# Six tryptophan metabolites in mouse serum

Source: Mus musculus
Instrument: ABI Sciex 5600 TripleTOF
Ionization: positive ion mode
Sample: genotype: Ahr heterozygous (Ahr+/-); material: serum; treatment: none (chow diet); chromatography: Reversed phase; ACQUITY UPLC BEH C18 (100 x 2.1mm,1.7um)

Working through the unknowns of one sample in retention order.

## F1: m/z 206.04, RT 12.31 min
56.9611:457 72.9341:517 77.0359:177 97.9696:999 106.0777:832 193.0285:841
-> Reads as inorganic or metal-containing ion. This scan alone may not settle the call.

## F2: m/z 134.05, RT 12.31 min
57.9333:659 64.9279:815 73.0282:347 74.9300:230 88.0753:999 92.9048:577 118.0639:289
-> Reads as inorganic or metal-containing ion. This scan alone may not settle the call.

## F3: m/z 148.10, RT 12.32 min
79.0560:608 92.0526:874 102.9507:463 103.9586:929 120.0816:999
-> Reads as inorganic or metal-containing ion. This scan alone may not settle the call.

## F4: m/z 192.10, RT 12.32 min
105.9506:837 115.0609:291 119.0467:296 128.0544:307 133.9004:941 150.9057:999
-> Reads as inorganic or metal-containing ion. This scan alone may not settle the call.

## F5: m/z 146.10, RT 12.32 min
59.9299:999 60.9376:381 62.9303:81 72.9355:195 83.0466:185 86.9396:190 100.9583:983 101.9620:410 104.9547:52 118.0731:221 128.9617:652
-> Reads as inorganic or metal-containing ion.

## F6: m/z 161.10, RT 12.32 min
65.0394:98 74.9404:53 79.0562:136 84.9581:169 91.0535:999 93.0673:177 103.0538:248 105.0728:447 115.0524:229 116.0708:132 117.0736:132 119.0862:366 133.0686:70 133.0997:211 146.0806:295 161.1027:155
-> Reads as inorganic or metal-containing ion. This scan alone may not settle the call.

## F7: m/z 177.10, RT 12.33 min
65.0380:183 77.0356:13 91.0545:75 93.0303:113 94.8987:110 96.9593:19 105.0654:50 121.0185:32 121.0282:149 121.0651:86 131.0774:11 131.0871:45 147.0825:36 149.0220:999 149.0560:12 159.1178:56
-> Reads as inorganic or metal-containing ion. This scan alone may not settle the call.

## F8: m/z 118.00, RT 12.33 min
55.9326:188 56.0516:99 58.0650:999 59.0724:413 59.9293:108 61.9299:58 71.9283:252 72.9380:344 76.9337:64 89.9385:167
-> Reads as inorganic or metal-containing ion.

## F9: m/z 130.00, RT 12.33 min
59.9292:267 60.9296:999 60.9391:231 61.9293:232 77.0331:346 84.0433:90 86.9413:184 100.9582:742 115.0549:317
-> Reads as inorganic or metal-containing ion.

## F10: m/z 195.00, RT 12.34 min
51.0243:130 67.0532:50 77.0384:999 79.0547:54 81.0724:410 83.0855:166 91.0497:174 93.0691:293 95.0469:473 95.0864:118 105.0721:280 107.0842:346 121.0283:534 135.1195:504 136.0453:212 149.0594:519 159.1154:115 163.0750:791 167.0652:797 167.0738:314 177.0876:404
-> No annotation.

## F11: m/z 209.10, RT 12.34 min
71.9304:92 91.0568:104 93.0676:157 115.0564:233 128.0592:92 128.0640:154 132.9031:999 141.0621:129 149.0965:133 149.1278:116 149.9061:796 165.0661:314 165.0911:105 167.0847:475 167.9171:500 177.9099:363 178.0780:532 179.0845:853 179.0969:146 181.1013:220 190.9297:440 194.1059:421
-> Reads as inorganic or metal-containing ion. This scan alone may not settle the call.

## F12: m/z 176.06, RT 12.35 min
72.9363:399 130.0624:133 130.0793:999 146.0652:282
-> Reads as inorganic or metal-containing ion. This scan alone may not settle the call.

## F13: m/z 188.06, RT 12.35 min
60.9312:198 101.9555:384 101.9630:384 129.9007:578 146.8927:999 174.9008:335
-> Reads as inorganic or metal-containing ion. This scan alone may not settle the call.

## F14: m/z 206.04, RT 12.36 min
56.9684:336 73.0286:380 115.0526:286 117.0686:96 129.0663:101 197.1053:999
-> Reads as inorganic or metal-containing ion. This scan alone may not settle the call.

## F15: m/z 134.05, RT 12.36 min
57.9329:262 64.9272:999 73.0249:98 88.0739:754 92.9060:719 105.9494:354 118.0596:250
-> Reads as inorganic or metal-containing ion.

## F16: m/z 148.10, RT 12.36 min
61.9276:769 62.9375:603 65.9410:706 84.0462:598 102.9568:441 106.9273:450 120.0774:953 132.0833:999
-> Reads as inorganic or metal-containing ion. This scan alone may not settle the call.

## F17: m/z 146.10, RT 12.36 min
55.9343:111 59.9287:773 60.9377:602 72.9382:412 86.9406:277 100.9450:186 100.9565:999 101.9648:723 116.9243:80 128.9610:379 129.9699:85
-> Reads as inorganic or metal-containing ion.

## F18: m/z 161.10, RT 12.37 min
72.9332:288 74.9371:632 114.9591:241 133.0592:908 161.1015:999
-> Reads as inorganic or metal-containing ion. This scan alone may not settle the call.

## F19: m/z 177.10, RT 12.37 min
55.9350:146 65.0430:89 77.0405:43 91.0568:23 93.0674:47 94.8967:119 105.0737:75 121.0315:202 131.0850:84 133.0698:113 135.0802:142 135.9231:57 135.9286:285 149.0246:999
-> Reads as inorganic or metal-containing ion. This scan alone may not settle the call.

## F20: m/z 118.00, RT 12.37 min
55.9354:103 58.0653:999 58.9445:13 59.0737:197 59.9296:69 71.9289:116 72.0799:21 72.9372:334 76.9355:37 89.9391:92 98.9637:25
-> Reads as inorganic or metal-containing ion.

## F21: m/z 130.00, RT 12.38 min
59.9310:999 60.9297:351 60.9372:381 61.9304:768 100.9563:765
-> Reads as inorganic or metal-containing ion.

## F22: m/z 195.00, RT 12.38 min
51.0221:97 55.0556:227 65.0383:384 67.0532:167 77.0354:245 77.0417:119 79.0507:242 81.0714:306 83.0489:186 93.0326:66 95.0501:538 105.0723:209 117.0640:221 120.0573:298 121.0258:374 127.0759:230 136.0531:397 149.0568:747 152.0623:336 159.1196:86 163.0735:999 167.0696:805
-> No confident match or formula.
